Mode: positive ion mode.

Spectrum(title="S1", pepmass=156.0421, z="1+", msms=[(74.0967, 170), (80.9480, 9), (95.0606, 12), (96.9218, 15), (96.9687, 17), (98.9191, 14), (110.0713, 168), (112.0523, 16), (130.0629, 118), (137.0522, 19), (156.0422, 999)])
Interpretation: No confident formula. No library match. Observed at 0.3 min.

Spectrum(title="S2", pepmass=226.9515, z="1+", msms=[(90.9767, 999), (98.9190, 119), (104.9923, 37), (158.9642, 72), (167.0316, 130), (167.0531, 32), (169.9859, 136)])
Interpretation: Probably not a sample metabolite as such: salt cluster ion, C3HO4F3Na3+. Estimated probability 0.97. Observed at 0.3 min.

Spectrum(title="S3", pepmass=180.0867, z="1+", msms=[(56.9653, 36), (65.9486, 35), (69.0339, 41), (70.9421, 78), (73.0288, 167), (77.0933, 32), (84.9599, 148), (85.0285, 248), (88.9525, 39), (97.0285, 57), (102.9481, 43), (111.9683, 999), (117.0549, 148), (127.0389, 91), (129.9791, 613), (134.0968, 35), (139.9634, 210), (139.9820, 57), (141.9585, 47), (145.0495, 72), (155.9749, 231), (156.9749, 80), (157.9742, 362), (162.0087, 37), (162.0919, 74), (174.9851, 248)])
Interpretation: Best ion formula, uncertain: C6H14NO5+. Some main peaks are unassigned, so the spectrum may be mixed. Observed at 0.2 min.

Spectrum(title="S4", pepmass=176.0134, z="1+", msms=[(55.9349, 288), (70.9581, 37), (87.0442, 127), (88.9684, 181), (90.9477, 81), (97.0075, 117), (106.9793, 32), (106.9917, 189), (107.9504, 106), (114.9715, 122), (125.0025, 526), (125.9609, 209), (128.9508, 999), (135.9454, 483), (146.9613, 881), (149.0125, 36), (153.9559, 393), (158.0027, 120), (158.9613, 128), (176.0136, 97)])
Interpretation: Reads as inorganic or metal-containing ion. Estimated probability 0.80. Observed at 0.2 min.

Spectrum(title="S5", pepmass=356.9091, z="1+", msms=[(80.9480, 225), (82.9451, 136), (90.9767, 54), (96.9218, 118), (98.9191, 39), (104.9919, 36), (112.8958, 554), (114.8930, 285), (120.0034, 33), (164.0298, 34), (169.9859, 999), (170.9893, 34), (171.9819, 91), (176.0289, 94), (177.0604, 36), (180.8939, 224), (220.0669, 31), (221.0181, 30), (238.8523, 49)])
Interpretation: Reads as inorganic or metal-containing ion. Estimated probability 0.80. Observed at 0.2 min.

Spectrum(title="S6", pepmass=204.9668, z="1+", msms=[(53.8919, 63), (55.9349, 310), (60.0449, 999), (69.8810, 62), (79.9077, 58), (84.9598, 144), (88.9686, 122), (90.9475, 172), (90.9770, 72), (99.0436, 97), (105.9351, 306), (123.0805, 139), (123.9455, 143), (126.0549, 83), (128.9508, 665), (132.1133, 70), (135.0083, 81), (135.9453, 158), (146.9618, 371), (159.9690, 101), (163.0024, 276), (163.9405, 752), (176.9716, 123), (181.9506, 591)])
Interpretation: Reads as inorganic or metal-containing ion. Estimated probability 0.80. Observed at 0.1 min.

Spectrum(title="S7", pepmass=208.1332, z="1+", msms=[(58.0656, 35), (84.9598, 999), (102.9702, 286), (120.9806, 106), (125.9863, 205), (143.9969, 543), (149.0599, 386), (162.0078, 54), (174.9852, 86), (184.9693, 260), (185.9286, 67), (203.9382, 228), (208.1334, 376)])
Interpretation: Best ion formula, uncertain: C12H18NO2+. Some main peaks are unassigned, so the spectrum may be mixed. Observed at 0.2 min.

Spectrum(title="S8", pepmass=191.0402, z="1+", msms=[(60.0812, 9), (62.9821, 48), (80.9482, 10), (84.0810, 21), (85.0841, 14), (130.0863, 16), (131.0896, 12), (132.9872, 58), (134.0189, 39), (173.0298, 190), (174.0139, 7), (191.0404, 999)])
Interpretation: Losses from the precursor: H2O to 173.0298. No confident formula. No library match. Observed at 0.3 min.

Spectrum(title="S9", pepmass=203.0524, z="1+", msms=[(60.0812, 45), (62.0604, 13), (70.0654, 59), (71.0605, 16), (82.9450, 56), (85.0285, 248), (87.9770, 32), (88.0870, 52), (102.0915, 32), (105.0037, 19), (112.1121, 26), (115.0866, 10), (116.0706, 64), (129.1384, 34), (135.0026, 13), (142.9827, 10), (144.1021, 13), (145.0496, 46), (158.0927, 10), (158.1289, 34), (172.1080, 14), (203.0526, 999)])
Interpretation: By mass alone: 71.0605 C3H7N2+. No confident formula. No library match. Observed at 0.2 min.

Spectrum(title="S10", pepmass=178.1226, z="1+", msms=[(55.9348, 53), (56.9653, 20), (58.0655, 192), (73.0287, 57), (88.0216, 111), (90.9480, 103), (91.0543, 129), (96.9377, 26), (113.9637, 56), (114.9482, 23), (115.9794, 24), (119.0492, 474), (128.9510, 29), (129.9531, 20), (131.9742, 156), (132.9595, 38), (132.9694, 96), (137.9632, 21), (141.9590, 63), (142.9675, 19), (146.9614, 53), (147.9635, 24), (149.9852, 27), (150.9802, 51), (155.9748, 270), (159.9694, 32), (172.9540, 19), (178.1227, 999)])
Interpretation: The ion is C11H16NO+. Observed at 0.2 min.

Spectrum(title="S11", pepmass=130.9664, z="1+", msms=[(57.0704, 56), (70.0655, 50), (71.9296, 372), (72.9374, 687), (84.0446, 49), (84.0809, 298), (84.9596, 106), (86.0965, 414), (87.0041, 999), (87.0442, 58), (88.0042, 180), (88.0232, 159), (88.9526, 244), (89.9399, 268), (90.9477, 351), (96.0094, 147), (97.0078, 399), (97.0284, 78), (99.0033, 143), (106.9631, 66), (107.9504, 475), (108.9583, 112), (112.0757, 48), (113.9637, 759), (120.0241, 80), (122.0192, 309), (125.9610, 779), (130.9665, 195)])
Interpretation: Probably not a sample metabolite as such: iron adduct ion, FeC2H5NO2+. Estimated probability 0.97. Observed at 0.2 min.

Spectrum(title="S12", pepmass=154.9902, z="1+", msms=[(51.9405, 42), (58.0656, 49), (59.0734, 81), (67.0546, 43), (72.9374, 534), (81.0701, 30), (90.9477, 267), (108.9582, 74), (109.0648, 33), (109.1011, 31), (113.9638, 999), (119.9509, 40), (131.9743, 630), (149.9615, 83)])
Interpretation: Reads as inorganic or metal-containing ion. Estimated probability 0.80. Observed at 0.2 min.

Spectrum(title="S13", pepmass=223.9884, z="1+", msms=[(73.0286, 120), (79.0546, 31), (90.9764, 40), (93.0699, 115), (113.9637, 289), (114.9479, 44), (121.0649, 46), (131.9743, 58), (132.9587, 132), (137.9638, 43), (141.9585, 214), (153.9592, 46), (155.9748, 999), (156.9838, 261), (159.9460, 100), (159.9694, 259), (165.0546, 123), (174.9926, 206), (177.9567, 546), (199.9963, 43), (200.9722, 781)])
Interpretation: Reads as inorganic or metal-containing ion. Estimated probability 0.80. Observed at 0.2 min.

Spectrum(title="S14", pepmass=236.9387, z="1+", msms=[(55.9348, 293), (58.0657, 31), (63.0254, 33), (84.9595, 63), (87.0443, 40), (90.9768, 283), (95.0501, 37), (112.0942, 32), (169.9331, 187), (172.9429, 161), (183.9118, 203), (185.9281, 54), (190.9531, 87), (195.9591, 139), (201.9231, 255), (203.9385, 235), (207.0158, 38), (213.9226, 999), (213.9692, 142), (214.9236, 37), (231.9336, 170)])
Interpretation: Reads as inorganic or metal-containing ion. Estimated probability 0.80. Observed at 0.2 min.

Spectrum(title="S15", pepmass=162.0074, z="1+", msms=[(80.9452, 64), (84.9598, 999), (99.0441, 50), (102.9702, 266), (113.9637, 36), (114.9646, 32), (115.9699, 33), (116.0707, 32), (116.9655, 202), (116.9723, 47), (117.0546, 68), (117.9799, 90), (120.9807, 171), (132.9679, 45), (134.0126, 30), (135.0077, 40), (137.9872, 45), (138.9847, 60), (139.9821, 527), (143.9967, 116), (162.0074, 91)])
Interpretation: Reads as inorganic or metal-containing ion. Estimated probability 0.80. Observed at 0.2 min.

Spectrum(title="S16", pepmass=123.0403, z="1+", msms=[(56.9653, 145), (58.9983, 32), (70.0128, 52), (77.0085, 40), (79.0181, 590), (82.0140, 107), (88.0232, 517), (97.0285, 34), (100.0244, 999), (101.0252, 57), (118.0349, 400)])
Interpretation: Probably not a sample metabolite as such: magnesium adduct ion, MgC4H7N2O+. A better scan would help confirm this. Estimated probability 0.90. Observed at 0.2 min.

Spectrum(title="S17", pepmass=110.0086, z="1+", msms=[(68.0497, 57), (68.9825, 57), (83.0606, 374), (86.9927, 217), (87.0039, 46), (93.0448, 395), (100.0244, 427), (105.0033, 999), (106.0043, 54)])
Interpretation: Probably not a sample metabolite as such: magnesium adduct ion, MgC3H4NO2+. Estimated probability 0.80. Observed at 0.2 min.

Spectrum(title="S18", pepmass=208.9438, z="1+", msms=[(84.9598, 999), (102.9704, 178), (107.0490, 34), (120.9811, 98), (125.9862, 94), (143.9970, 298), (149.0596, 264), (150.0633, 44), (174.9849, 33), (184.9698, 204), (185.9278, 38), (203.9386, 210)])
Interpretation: Reads as inorganic or metal-containing ion. Estimated probability 0.80. Observed at 0.2 min.

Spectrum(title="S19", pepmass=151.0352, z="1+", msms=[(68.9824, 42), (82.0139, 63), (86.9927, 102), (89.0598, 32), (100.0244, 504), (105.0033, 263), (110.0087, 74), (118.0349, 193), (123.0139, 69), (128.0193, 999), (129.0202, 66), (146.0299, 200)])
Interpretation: Probably not a sample metabolite as such: magnesium adduct ion, MgC5H7N2O2+. Estimated probability 0.79. Observed at 0.2 min.
